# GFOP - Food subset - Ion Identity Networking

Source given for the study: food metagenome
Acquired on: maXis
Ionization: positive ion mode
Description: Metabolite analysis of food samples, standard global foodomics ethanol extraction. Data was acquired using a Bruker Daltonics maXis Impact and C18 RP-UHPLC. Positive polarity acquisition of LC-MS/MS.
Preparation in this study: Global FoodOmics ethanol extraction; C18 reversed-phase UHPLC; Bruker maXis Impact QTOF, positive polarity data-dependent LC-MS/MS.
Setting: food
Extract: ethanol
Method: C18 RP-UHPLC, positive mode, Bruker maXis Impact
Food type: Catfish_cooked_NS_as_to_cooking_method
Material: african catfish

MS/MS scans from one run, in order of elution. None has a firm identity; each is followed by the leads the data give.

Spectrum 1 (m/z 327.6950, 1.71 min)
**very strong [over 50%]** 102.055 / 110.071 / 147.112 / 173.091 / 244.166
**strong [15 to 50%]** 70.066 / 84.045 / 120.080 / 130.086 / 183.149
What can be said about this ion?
By mass alone: 102.055 C4H8NO2+, 84.045 C4H6NO+, 70.066 C4H8N+. Commonly read as 84.045 (glutamate or glutamine fragment), 70.066 (proline immonium), though other structures fit.

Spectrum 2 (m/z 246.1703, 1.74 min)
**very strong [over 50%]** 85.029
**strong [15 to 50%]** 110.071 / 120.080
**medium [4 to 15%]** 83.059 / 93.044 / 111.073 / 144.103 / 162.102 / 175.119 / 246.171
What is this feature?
Best ion formula, uncertain: C12H24NO4+.
Assigned peaks: 85.029 C4H5O2+ (loss of C8H19NO2); 246.171 precursor

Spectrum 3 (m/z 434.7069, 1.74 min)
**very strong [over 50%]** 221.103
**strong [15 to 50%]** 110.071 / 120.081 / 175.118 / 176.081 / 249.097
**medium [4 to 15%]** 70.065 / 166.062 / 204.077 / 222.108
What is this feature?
By mass alone: 70.065 C4H8N+.

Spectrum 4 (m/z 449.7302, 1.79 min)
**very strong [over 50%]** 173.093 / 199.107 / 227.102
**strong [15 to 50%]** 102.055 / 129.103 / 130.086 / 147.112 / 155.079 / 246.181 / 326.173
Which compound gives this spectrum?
By mass alone: 147.112 C6H15N2O2+, 130.086 C6H12NO2+, 102.055 C4H8NO2+.

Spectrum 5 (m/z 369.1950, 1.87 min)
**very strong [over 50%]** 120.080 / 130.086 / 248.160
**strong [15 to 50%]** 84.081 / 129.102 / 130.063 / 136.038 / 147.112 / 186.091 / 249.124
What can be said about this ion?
By mass alone: 147.112 C6H15N2O2+, 130.086 C6H12NO2+, 84.081 C5H10N+. Commonly read as 84.081 (lysine or pipecolate immonium), though other structures fit.

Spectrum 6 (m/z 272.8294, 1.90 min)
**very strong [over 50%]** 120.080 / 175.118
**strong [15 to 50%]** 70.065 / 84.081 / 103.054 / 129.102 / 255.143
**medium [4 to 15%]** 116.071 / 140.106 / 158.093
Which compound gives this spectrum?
By mass alone: 70.065 C4H8N+. Commonly read as 70.065 (proline immonium), though other structures fit.

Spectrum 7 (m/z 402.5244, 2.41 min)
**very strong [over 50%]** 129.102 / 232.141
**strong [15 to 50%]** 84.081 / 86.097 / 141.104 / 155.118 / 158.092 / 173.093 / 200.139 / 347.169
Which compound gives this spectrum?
By mass alone: 155.118 C8H15N2O+.

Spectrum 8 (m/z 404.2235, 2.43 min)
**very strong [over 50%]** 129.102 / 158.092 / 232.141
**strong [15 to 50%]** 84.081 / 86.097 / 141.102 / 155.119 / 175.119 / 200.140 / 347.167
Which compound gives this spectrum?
By mass alone: 141.102 C7H13N2O+, 86.097 C5H12N+, 84.081 C5H10N+. Commonly read as 86.097 (leucine or isoleucine immonium), 84.081 (lysine or pipecolate immonium), though other structures fit.

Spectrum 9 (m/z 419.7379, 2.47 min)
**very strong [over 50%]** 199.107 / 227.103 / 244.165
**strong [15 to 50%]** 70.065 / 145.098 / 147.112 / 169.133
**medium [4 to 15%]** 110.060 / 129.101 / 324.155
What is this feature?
By mass alone: 147.112 C6H15N2O2+, 110.060 C6H8NO+, 70.065 C4H8N+. Commonly read as 70.065 (proline immonium), though other structures fit.

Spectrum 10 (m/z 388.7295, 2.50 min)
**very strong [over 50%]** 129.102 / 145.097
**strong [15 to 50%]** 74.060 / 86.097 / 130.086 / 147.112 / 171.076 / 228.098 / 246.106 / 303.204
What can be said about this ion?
By mass alone: 147.112 C6H15N2O2+, 130.086 C6H12NO2+, 86.097 C5H12N+, 74.060 C3H8NO+.

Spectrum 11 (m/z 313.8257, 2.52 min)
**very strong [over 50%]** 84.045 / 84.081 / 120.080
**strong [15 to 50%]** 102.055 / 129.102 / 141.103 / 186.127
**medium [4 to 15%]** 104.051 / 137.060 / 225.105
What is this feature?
By mass alone: 102.055 C4H8NO2+, 84.081 C5H10N+, 84.045 C4H6NO+. Commonly read as 84.081 (lysine or pipecolate immonium), 84.045 (glutamate or glutamine fragment), though other structures fit.

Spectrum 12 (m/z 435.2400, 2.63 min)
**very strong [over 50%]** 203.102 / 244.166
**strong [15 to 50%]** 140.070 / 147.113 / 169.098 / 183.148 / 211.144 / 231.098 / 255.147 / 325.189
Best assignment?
Probably not a sample metabolite as such: magnesium adduct ion, MgC15H38N3O8Na+.

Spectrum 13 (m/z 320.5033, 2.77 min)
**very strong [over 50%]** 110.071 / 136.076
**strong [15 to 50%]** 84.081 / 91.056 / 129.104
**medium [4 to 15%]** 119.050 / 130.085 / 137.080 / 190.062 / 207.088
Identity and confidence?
By mass alone: 84.081 C5H10N+. Commonly read as 84.081 (lysine or pipecolate immonium), though other structures fit.

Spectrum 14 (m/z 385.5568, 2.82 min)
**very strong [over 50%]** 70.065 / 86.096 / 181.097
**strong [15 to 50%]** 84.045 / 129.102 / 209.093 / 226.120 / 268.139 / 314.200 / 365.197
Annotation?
By mass alone: 86.096 C5H12N+, 84.045 C4H6NO+, 70.065 C4H8N+. Commonly read as 86.096 (leucine or isoleucine immonium), 84.045 (glutamate or glutamine fragment), 70.065 (proline immonium), though other structures fit.

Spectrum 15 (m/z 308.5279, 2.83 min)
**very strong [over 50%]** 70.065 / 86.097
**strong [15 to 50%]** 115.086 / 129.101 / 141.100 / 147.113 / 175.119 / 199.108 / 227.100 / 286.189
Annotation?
By mass alone: 86.097 C5H12N+, 70.065 C4H8N+. Commonly read as 86.097 (leucine or isoleucine immonium), 70.065 (proline immonium), though other structures fit.

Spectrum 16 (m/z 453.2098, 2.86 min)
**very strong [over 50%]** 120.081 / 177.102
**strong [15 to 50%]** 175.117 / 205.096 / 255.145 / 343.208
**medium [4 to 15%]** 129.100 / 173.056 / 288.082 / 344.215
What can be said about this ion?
No confident match or formula.

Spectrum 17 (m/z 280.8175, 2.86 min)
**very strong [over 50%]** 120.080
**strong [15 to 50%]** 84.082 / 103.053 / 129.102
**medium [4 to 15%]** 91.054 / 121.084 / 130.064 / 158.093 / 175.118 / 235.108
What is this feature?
No confident match or formula.

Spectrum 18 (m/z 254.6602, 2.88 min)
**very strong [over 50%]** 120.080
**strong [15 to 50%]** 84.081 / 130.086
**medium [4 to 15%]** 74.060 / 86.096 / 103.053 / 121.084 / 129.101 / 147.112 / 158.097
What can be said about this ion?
Unassigned.

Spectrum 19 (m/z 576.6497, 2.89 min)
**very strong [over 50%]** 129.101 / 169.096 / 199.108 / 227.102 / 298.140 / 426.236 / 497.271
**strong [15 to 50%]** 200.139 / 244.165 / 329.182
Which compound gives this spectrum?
Unassigned.

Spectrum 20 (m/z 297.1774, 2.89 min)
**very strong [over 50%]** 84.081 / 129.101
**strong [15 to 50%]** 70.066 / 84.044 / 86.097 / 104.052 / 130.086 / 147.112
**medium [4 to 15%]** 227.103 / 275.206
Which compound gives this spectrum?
Best ion formula, uncertain: C13H26N2NaO4+.

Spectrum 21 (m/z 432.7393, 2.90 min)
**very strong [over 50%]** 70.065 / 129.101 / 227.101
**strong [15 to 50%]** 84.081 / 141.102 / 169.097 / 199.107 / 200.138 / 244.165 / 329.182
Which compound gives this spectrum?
By mass alone: 84.081 C5H10N+, 70.065 C4H8N+. Commonly read as 84.081 (lysine or pipecolate immonium), 70.065 (proline immonium), though other structures fit.

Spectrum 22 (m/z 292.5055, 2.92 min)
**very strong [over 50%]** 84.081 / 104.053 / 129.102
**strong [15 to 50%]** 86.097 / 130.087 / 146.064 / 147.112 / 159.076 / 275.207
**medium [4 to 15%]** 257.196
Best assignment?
By mass alone: 86.097 C5H12N+, 84.081 C5H10N+. Commonly read as 86.097 (leucine or isoleucine immonium), 84.081 (lysine or pipecolate immonium), though other structures fit.

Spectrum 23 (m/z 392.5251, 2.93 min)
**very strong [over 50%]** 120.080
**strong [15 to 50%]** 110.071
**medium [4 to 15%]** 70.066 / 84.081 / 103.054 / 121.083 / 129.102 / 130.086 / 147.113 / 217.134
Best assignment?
By mass alone: 103.054 C8H7+, 84.081 C5H10N+, 70.066 C4H8N+.

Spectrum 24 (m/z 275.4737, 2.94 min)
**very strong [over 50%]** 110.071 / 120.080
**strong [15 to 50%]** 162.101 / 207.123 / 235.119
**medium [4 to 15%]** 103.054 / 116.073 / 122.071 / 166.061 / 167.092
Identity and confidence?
No confident match or formula.

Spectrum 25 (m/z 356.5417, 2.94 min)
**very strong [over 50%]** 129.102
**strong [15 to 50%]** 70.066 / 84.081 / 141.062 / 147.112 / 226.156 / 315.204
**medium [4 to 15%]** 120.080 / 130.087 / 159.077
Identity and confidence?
By mass alone: 84.081 C5H10N+. Commonly read as 84.081 (lysine or pipecolate immonium), though other structures fit.

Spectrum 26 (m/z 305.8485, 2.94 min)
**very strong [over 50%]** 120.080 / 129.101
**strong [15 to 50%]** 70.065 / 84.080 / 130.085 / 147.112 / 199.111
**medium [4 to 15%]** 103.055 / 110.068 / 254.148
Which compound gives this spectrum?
By mass alone: 103.055 C8H7+, 84.080 C5H10N+, 70.065 C4H8N+. Commonly read as 84.080 (lysine or pipecolate immonium), 70.065 (proline immonium), though other structures fit.

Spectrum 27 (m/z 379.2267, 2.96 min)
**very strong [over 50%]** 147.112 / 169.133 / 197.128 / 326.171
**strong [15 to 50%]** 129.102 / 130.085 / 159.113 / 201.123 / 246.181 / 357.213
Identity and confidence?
By mass alone: 147.112 C6H15N2O2+.

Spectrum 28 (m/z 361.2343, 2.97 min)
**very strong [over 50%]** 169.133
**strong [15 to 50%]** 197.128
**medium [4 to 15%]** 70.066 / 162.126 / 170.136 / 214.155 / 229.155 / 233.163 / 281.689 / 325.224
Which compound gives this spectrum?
By mass alone: 169.133 C9H17N2O+, 162.126 C11H16N+, 70.066 C4H8N+.

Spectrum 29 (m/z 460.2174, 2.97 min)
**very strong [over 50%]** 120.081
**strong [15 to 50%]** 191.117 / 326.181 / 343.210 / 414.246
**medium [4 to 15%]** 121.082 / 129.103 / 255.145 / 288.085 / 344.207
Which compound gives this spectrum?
Unknown.

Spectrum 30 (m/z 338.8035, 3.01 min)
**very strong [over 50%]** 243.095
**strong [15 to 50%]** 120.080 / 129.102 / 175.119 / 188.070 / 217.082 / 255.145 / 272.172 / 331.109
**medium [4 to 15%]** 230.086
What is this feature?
Not annotated.

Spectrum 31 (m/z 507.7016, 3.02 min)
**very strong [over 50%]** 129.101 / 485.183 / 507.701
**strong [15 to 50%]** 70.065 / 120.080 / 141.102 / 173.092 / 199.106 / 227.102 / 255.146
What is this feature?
By mass alone: 141.102 C7H13N2O+, 70.065 C4H8N+. Commonly read as 70.065 (proline immonium), though other structures fit.

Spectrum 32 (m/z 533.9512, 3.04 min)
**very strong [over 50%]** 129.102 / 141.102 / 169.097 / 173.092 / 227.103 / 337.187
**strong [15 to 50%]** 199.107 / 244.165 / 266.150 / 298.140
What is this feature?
By mass alone: 141.102 C7H13N2O+.

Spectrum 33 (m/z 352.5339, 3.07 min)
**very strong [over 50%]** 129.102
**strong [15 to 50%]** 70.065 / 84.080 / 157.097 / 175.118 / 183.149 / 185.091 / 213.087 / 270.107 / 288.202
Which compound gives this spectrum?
By mass alone: 84.080 C5H10N+, 70.065 C4H8N+. Commonly read as 84.080 (lysine or pipecolate immonium), 70.065 (proline immonium), though other structures fit.

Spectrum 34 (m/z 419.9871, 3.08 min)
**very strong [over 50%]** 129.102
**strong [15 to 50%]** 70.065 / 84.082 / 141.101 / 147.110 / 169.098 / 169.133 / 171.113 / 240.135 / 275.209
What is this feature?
By mass alone: 169.133 C9H17N2O+, 70.065 C4H8N+. Commonly read as 70.065 (proline immonium), though other structures fit.
